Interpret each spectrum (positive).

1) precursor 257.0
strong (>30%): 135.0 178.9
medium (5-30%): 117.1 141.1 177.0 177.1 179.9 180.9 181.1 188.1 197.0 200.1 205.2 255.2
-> Likely inorganic or metal-containing ion. This scan alone may not settle the call. Elutes at 65 s.

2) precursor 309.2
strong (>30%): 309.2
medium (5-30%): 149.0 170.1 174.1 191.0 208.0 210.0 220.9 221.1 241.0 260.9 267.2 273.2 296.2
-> Ion formula C16H30NaO4+; adduct and structure open. This scan alone may not settle the call. Elutes at 411 s.

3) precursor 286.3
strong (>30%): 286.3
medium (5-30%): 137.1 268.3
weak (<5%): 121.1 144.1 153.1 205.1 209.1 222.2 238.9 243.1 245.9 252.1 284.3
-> Best ion formula, uncertain: C18H40NO+. This scan alone may not settle the call. Elutes at 456 s.

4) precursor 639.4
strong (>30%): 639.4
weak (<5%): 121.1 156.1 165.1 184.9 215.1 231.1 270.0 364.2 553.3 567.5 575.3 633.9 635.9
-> Best ion formula, uncertain: C33H60NaO10+. Another ion of the same compound would help confirm this. Elutes at 371 s.

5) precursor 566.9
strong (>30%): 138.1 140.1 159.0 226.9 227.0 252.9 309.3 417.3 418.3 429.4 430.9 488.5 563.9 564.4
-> Likely inorganic or metal-containing ion. This scan alone may not settle the call. Elutes at 550 s.

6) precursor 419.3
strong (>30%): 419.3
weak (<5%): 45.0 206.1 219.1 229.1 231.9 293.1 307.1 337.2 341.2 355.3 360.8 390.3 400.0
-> Ion formula C23H40NaO5+; adduct and structure open. Another ion of the same compound would help confirm this. Elutes at 384 s.

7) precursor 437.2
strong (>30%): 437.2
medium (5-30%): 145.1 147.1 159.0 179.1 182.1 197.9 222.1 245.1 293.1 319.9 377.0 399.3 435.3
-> Best ion formula, uncertain: C24H30NaO6+. Another ion of the same compound would help confirm this. Elutes at 223 s.

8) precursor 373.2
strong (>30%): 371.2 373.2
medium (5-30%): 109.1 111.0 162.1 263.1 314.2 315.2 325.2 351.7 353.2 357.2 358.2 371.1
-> Best ion formula, uncertain: C20H30NaO5+. Elutes at 181 s.

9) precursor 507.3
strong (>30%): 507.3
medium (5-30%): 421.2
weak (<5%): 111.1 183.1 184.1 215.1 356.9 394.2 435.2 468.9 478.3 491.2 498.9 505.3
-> Best ion formula, uncertain: C29H47O7+. This scan alone may not settle the call. Elutes at 377 s.

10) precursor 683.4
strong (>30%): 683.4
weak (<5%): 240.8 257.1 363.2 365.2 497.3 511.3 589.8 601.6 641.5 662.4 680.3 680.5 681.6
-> Best ion formula, uncertain: C35H64NaO11+. Another ion of the same compound would help confirm this. Elutes at 370 s.

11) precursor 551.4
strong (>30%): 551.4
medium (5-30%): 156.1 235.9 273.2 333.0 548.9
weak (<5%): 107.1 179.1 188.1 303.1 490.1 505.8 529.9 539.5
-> Best ion formula, uncertain: C29H52NaO8+. Another ion of the same compound would help confirm this. Elutes at 373 s.

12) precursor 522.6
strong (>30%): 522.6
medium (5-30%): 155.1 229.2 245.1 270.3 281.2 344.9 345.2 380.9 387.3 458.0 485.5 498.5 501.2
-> Best ion formula, uncertain: C36H76N+. Elutes at 469 s.

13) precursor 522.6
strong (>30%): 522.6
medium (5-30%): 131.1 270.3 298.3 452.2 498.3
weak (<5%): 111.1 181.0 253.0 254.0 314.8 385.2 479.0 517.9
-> Best ion formula, uncertain: C36H76N+. Elutes at 502 s.

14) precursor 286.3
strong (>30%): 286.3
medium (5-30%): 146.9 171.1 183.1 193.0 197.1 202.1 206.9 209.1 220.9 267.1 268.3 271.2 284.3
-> Best ion formula, uncertain: C18H40NO+. This scan alone may not settle the call. Elutes at 389 s.

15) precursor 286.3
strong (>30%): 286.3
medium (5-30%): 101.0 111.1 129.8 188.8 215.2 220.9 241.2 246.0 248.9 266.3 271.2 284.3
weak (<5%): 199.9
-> Best ion formula, uncertain: C18H40NO+. This scan alone may not settle the call. Elutes at 519 s.

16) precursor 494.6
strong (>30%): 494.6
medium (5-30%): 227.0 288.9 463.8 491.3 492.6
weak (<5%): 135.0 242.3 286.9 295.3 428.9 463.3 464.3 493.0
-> Best ion formula, uncertain: C34H72N+. This scan alone may not settle the call. Elutes at 566 s.

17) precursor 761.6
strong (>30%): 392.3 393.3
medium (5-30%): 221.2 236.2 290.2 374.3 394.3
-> Best ion formula, uncertain: C44H86N2NaO6+. Elutes at 443 s.

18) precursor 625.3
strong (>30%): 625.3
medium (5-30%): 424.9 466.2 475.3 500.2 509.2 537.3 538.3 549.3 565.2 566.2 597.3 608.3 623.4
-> Likely formula C35H36N4O7 ([M+H]+, ion C35H37N4O7+). This scan alone may not settle the call. Elutes at 488 s.

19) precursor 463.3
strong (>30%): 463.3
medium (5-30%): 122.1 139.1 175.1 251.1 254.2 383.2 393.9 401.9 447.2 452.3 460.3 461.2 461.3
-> Best ion formula, uncertain: C25H44NaO6+. Another ion of the same compound would help confirm this. Elutes at 387 s.

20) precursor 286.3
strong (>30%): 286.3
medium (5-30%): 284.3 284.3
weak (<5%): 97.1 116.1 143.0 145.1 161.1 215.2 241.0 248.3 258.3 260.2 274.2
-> Ion formula C18H40NO+; adduct and structure open. This scan alone may not settle the call. Elutes at 424 s.

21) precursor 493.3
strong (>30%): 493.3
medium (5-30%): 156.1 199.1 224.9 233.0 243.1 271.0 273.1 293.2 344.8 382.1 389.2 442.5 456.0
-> Ion formula C26H46NaO7+; adduct and structure open. Another ion of the same compound would help confirm this. Elutes at 326 s.

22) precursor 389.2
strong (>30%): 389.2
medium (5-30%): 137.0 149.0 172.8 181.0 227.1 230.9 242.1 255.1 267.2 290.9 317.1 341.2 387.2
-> Best ion formula, uncertain: C21H34NaO5+. Another ion of the same compound would help confirm this. Elutes at 240 s.

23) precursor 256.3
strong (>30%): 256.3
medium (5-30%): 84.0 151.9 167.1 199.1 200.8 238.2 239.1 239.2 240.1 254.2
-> Best ion formula, uncertain: C16H34NO+. This scan alone may not settle the call. Elutes at 548 s.

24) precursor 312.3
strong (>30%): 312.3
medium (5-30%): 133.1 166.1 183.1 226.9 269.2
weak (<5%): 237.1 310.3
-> Best ion formula, uncertain: C20H42NO+. This scan alone may not settle the call. Elutes at 570 s.

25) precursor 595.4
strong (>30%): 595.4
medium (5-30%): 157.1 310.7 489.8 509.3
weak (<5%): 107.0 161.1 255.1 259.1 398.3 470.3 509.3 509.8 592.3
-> Best ion formula, uncertain: C31H56NaO9+. Another ion of the same compound would help confirm this. Elutes at 372 s.

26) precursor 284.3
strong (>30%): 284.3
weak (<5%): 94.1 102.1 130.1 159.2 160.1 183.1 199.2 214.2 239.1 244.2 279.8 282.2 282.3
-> Best ion formula, uncertain: C18H38NO+. Elutes at 535 s.

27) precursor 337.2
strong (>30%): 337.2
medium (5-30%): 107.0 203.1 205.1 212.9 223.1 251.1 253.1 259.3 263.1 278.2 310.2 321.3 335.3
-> Best ion formula, uncertain: C18H34NaO4+. Another ion of the same compound would help confirm this. Elutes at 493 s.

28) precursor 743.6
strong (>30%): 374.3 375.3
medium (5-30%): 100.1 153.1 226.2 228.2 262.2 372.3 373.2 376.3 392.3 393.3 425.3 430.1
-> Best ion formula, uncertain: C44H84N2NaO5+. Another ion of the same compound would help confirm this. Elutes at 446 s.

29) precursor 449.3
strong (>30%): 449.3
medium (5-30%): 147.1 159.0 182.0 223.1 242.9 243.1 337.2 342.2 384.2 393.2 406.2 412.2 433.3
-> Ion formula C24H42NaO6+; adduct and structure open. Another ion of the same compound would help confirm this. Elutes at 327 s.

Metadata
Organism or sample type: Cyanobacteria
MS platform: maXis
Preparation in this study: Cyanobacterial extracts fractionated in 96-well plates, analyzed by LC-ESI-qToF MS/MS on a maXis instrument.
Method: LC-ESI-qToF MS/MS, maXis
Project: Cyanobacteria
